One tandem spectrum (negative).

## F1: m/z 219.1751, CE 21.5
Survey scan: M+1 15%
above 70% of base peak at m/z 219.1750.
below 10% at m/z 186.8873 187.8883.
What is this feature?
Likely inorganic or metal-containing ion. A better scan would help confirm this. Retention 4.7 min.

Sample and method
Sample origin: Solanum lycopersicum
MS platform: Thermo Q Exactive Plus Orbitrap
Extract: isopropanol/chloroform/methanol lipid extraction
Strain: Moneymaker
Method: C30 reversed phase, negative mode
Treatment: control (no waterlogging)
Material: roots
This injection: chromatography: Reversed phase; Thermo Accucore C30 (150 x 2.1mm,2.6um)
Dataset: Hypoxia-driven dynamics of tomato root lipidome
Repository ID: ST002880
